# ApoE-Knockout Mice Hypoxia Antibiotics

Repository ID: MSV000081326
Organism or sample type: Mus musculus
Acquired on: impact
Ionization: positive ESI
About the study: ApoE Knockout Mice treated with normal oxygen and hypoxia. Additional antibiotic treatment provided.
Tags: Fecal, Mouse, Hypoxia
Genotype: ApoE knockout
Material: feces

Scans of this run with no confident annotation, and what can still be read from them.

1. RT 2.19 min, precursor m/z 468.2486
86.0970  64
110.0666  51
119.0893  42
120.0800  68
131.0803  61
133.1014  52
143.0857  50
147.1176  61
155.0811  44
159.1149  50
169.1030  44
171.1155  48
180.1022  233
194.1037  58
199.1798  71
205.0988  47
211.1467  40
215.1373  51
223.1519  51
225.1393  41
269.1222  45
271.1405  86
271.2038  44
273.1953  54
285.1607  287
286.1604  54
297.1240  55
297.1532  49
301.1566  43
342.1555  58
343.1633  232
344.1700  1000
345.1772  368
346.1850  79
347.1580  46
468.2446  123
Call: Low-mass fragments fit 143.0857 C11H11+, 133.1014 C10H13+, 131.0803 C5H11N2O2+, 120.0800 C8H10N+, 86.0970 C5H12N+. No confident formula. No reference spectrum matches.

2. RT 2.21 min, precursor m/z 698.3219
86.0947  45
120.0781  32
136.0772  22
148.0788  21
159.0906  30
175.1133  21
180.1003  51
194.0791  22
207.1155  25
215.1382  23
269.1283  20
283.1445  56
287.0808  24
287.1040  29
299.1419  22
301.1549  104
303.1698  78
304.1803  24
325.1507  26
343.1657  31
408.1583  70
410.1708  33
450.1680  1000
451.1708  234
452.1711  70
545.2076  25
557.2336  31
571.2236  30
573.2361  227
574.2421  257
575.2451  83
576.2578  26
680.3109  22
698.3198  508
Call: Likely formula C35H47N5O8S ([M+H]+, ion C35H48N5O8S+). (p = 0.72).
Structure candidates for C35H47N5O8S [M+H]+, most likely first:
C=CC1=C(C)C(Cc2[nH]c(Cc3[nH]c(CC4NC(=O)C(CC)=C4C)c(C)c3CCC(=O)O)c(CCC(=O)NCCS(=O)(=O)O)c2C)NC1=O (in silico), p=0.15
something else, p=0.85
Peaks:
m/z 180.1003 C10H14NO2+
m/z 303.1698 C17H23N2O3+
m/z 450.1680 C21H28N3O6S+
m/z 698.3198 C35H48N5O8S+ (precursor)

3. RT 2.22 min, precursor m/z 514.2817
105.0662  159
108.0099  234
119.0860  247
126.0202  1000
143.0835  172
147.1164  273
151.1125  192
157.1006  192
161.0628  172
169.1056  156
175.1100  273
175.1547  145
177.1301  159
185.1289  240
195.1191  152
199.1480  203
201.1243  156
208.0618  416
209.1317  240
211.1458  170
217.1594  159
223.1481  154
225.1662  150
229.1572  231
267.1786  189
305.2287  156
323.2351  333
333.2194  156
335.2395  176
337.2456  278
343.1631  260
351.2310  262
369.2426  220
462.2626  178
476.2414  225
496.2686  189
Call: Ion formula C26H44NO7S+; adduct and structure open. Class: Steroids and steroid derivatives. (p = 0.98).
Peaks:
m/z 108.0099 C2H6NO2S+
m/z 119.0860 C9H11+
m/z 147.1164 C11H15+
m/z 157.1006 C12H13+
m/z 161.0628 C7H13O2S+
m/z 175.1100 C12H15O+
m/z 177.1301 C9H21OS+
m/z 195.1191 C12H19S+
m/z 199.1480 C15H19+
m/z 208.0618 C7H14NO4S+
m/z 209.1317 C16H17+
m/z 211.1458 C16H19+
m/z 223.1481 C17H19+
m/z 225.1662 C14H25S+
m/z 229.1572 C16H21O+
m/z 267.1786 C12H27O6+
m/z 305.2287 C20H33S+
m/z 323.2351 C23H31O+
m/z 333.2194 C24H29O+
m/z 351.2310 C24H31O2+
m/z 496.2686 C26H42NO6S+ (loss of H2O)

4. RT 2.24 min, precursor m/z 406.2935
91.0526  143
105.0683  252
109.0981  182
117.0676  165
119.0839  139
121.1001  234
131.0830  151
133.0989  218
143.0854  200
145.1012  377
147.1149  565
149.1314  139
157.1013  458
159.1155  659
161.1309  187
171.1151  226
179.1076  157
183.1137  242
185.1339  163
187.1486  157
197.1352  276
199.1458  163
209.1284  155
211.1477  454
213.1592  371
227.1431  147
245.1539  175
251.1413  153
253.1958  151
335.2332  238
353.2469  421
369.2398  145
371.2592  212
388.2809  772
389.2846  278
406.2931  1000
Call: Likely formula C24H39NO4 ([M+H]+, ion C24H40NO4+).

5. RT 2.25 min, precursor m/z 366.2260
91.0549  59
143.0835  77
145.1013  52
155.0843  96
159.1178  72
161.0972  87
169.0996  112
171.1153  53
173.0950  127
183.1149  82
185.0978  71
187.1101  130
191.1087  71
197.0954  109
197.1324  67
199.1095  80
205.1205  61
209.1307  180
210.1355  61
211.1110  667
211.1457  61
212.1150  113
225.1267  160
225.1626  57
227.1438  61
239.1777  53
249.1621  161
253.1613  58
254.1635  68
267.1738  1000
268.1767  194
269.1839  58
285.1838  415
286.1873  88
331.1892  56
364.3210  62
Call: Likely formula C20H28O5 ([M+NH4]+, ion C20H32NO5+). (p = 0.83).
Structure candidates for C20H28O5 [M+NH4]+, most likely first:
CC(CO)c1cc2c(cc1O)C1(C)C(O)CCC(C)(C(=O)O)C1CC2, p=0.08
CC(O)(CO)c1ccc2c(c1)C(O)CC1C(C)(C(=O)O)CCCC21C (in silico), p=0.04
something else, p=0.88
Peaks:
m/z 145.1013 C11H13+
m/z 155.0843 C12H11+
m/z 169.0996 C13H13+
m/z 171.1153 C13H15+
m/z 173.0950 C12H13O+
m/z 183.1149 C14H15+
m/z 187.1101 C13H15O+
m/z 197.0954 C14H13O+
m/z 197.1324 C15H17+
m/z 205.1205 C13H17O2+
m/z 225.1626 C17H21+
m/z 239.1777 C18H23+
m/z 249.1621 C19H21+
m/z 267.1738 C19H23O+ (loss of CH9NO4)
m/z 285.1838 C19H25O2+ (loss of CH7NO3)
m/z 331.1892 C20H27O4+ (loss of H2O + NH3)

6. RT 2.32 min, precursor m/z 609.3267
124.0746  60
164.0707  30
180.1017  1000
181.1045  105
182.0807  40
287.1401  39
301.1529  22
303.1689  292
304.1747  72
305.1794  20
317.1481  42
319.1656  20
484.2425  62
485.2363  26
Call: Likely formula C33H44N4O7 ([M+H]+, ion C33H45N4O7+). Class: Tetrapyrroles and derivatives. (p = 0.86).
Structure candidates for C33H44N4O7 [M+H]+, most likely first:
CCC1=C(C)C(Cc2[nH]c(Cc3[nH]c(CC4NC(=O)C(C)=C4CCO)c(C)c3CCC(=O)O)c(CCC(=O)O)c2C)NC1=O, p=0.30
CC=C1C(=O)NC(Cc2[nH]c(Cc3[nH]c(=CC4NC(=O)C(C)C4CC)c(=CO)c3CCC(=O)O)c(CCC(=O)O)c2C)C1C, p=0.04
CCC1C(=O)NC(Cc2[nH]c(Cc3[nH]c(C=C4NC(=O)C(C)C4CC)c(C)c3CCC(=O)O)c(CCC(=O)O)c2C)C1=CO, p=0.04
something else, p=0.62
Peaks:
m/z 124.0746 C7H10NO+
m/z 180.1017 C10H14NO2+
m/z 303.1689 C17H23N2O3+
m/z 317.1481 C17H21N2O4+
m/z 484.2425 C26H34N3O6+

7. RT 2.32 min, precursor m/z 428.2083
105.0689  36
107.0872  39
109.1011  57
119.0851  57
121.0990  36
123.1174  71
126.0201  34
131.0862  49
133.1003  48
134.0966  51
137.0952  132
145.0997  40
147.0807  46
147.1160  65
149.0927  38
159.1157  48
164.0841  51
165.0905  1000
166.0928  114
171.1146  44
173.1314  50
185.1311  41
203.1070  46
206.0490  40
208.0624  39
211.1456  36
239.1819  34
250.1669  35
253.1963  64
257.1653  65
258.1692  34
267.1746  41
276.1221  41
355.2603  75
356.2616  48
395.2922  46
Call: Tentative composition C21H34NO6S+. (p = 0.87).
Peaks:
m/z 109.1011 C8H13+
m/z 119.0851 C9H11+
m/z 133.1003 C10H13+
m/z 134.0966 C9H12N+
m/z 137.0952 C9H13O+
m/z 147.0807 C10H11O+
m/z 147.1160 C11H15+
m/z 159.1157 C12H15+
m/z 165.0905 C10H13O2+
m/z 173.1314 C13H17+
m/z 185.1311 C14H17+
m/z 203.1070 C13H15O2+
m/z 253.1963 C16H29S+
m/z 267.1746 C19H23O+
m/z 276.1221 C15H18NO4+

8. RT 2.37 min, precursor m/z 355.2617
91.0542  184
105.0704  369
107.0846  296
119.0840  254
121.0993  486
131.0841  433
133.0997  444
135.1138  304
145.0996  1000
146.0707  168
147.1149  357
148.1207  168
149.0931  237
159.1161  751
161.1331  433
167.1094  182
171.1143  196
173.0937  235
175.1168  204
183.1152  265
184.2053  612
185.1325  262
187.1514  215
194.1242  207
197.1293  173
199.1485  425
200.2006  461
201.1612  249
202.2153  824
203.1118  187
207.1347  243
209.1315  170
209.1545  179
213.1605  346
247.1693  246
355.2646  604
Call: Low-mass fragments fit 159.1161 C12H15+, 145.0996 C11H13+, 133.0997 C10H13+, 131.0841 C10H11+, 107.0846 C8H11+, 105.0704 C8H9+, 91.0542 C7H7+. Possible markers: 91.0542 (benzyl or tropylium). No confident formula. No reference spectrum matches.

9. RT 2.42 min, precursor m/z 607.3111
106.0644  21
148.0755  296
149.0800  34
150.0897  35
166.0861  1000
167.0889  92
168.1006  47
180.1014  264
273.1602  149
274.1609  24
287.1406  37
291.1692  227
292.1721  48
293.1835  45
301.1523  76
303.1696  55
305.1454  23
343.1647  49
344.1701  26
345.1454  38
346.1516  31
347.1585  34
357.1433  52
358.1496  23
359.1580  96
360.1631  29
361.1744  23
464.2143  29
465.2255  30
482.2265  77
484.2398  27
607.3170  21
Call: Likely formula C33H42N4O7 ([M+H]+, ion C33H43N4O7+). Class: Tetrapyrroles and derivatives. (p = 0.70).
Peaks:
m/z 148.0755 C9H10NO+
m/z 166.0861 C9H12NO2+
m/z 168.1006 C9H14NO2+
m/z 180.1014 C10H14NO2+
m/z 291.1692 C16H23N2O3+
m/z 293.1835 C16H25N2O3+
m/z 301.1523 C17H21N2O3+
m/z 303.1696 C17H23N2O3+
m/z 343.1647 C19H23N2O4+
m/z 357.1433 C19H21N2O5+
m/z 359.1580 C19H23N2O5+
m/z 482.2265 C26H32N3O6+
m/z 607.3170 C33H43N4O7+ (precursor)

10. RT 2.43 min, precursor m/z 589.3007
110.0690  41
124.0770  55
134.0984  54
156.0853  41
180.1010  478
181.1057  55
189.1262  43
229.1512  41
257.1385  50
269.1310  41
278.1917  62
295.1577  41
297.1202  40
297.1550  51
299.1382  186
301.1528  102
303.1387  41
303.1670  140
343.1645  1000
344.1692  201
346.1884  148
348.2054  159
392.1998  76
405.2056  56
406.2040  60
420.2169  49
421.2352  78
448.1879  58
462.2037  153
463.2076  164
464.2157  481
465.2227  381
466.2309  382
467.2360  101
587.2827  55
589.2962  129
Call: [M+H]+ of C33H40N4O6; a weak lead is C=CC1=C(C)C(CC2=NC(=Cc3[nH]c(CC4NC(=O)C(C)=C4CC)c(C)c3CCC(=O)O)C(CCC(=O)O)=C2C)NC1=O or something close to it. Class: Tetrapyrroles and derivatives. (p = 0.50).
Structure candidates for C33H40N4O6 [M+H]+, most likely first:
C=CC1=C(C)C(CC2=NC(=Cc3[nH]c(CC4NC(=O)C(C)=C4CC)c(C)c3CCC(=O)O)C(CCC(=O)O)=C2C)NC1=O, p=0.40
C=CC1=C(C)C(=O)NC1CC1=NC(=Cc2[nH]c(CC3NC(=O)C(CC)=C3C)c(C)c2CCC(=O)O)C(CCC(=O)O)=C1C, p=0.07
something else, p=0.53
Peaks:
m/z 180.1010 C10H14NO2+
m/z 189.1262 C13H17O+
m/z 269.1310 C21H17+
m/z 297.1550 C13H21N4O4+
m/z 299.1382 C17H19N2O3+
m/z 301.1528 C17H21N2O3+
m/z 343.1645 C19H23N2O4+
m/z 346.1884 C22H24N3O+
m/z 348.2054 C22H26N3O+
m/z 392.1998 C28H26NO+
m/z 405.2056 C26H29O4+
m/z 420.2169 C26H30NO4+
m/z 448.1879 C30H26NO3+
m/z 462.2037 C31H28NO3+
m/z 463.2076 C28H31O6+
m/z 464.2157 C26H30N3O5+
m/z 465.2227 C28H33O6+
m/z 466.2309 C26H32N3O5+
m/z 589.2962 C33H41N4O6+ (precursor)

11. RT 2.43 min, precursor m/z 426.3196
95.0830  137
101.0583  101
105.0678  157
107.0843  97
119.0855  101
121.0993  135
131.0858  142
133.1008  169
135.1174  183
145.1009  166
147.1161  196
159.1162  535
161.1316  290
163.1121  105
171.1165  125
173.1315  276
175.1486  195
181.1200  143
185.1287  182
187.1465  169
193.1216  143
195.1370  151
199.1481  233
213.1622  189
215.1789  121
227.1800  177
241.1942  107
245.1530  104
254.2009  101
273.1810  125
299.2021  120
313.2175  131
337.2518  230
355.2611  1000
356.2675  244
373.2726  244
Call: [M+NH4]+ of C24H40O5, probably Muricholic acid, CC(CCC(=O)O)C1CCC2C3C(O)C(O)C4CC(O)CCC4(C)C3CCC12C. Class: Steroids and steroid derivatives. (p = 0.71).
Structure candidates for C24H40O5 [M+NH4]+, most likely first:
Muricholic acid, CC(CCC(=O)O)C1CCC2C3C(O)C(O)C4CC(O)CCC4(C)C3CCC12C, p=0.71
CC(CCC(=O)O)C1CCC2C3C(O)CC4CC(O)CCC4(C)C3C(O)CC12C, p=0.05
something else, p=0.24
Peaks:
m/z 101.0583 C5H9O2+ (*C(C)CCC(=O)O)
m/z 107.0843 C8H11+
m/z 119.0855 C9H11+
m/z 131.0858 C10H11+
m/z 133.1008 C10H13+
m/z 145.1009 C11H13+
m/z 147.1161 C11H15+
m/z 159.1162 C12H15+
m/z 161.1316 C12H17+
m/z 171.1165 C13H15+
m/z 173.1315 C13H17+
m/z 187.1465 C14H19+
m/z 193.1216 C12H17O2+
m/z 195.1370 C12H19O2+
m/z 199.1481 C15H19+
m/z 213.1622 C16H21+
m/z 215.1789 C16H23+
m/z 337.2518 C24H33O+ (loss of H11NO4)
m/z 355.2611 C24H35O2+ (loss of H9NO3)
m/z 373.2726 C24H37O3+ (loss of 2 H2O + NH3)

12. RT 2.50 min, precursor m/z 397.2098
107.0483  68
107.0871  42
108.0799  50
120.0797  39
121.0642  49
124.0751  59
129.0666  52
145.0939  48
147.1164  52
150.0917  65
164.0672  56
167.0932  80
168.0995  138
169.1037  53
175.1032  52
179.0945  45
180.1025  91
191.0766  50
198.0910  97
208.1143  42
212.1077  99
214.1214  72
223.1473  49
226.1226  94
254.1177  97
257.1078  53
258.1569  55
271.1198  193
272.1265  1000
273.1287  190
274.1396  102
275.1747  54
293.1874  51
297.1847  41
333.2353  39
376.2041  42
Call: Tentative composition C23H29N2O4+. This scan alone may not settle the call. (p = 0.77).
Peaks:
m/z 107.0483 C7H7O+
m/z 108.0799 C7H10N+
m/z 121.0642 C8H9O+
m/z 124.0751 C7H10NO+
m/z 147.1164 C11H15+
m/z 150.0917 C9H12NO+
m/z 198.0910 C13H12NO+
m/z 214.1214 C14H16NO+
m/z 223.1473 C17H19+
m/z 226.1226 C15H16NO+
m/z 254.1177 C16H16NO2+
m/z 271.1198 C16H17NO3+•
m/z 272.1265 C16H18NO3+
m/z 275.1747 C16H23N2O2+
m/z 293.1874 C21H25O+
m/z 297.1847 C20H25O2+

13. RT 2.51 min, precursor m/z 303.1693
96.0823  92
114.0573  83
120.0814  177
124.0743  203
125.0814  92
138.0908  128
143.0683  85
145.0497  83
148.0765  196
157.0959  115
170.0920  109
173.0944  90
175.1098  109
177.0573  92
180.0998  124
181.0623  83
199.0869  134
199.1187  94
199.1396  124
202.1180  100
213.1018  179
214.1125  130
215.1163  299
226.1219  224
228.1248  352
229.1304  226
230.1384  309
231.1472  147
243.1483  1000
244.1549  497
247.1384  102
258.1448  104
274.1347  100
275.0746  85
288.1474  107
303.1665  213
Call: [M+H]+ of C17H22N2O3; a weak lead is CCC1=C(C)C(=O)NC1=Cc1[nH]c(C)c(CCC(=O)O)c1C or something close to it. Class: Tetrapyrroles and derivatives. (p = 0.51).
Structure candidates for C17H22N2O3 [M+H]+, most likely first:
CCC1=C(C)C(=O)NC1=Cc1[nH]c(C)c(CCC(=O)O)c1C, p=0.19
CCC1=C(CC)C(=Cc2[nH]cc(CCC(=O)O)c2C)NC1=O, p=0.04
CCC1=C(C)C(=O)NC1=Cc1cc(C)c(CCCC(=O)O)[nH]1, p=0.03
something else, p=0.74
Peaks:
m/z 124.0743 C7H10NO+
m/z 138.0908 C8H12NO+
m/z 157.0959 C7H13N2O2+
m/z 173.0944 C12H13O+
m/z 199.0869 C12H11N2O+
m/z 213.1018 C13H13N2O+ (loss of C4H10O2)
m/z 215.1163 C13H15N2O+ (loss of C4H8O2)
m/z 226.1219 C15H16NO+ (loss of C2H7NO2)
m/z 228.1248 C14H16N2O+•
m/z 231.1472 C14H19N2O+ (loss of C3H4O2)
m/z 243.1483 C15H19N2O+ (loss of C2H4O2)
m/z 244.1549 C15H20N2O+•
m/z 303.1665 C17H23N2O3+ (precursor)

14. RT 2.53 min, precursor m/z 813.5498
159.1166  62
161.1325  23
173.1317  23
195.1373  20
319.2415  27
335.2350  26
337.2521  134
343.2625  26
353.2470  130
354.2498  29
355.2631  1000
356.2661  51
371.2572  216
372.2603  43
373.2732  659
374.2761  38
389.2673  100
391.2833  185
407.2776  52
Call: Tentative composition C48H77O10+. This scan alone may not settle the call. (p = 0.85).
Structure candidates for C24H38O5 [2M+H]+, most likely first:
CC(CCC(=O)O)C1CCC2C3C(O)C(=O)C4CC(O)CCC4(C)C3CCC12C, p=0.11
something else, p=0.89
Peaks:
m/z 159.1166 C12H15+
m/z 337.2521 C24H33O+
m/z 353.2470 C24H33O2+
m/z 355.2631 C24H35O2+
m/z 371.2572 C24H35O3+
m/z 373.2732 C24H37O3+
m/z 389.2673 C24H37O4+
m/z 391.2833 C24H39O4+
m/z 407.2776 C24H39O5+

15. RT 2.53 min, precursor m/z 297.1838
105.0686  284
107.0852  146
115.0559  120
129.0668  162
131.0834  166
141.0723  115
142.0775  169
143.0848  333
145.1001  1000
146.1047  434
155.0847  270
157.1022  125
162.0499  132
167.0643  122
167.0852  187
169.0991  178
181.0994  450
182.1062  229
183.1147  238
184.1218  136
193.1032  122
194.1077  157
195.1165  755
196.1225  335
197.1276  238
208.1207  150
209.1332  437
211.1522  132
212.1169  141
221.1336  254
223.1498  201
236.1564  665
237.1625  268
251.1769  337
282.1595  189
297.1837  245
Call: Ion formula C20H25O2+; adduct and structure open.
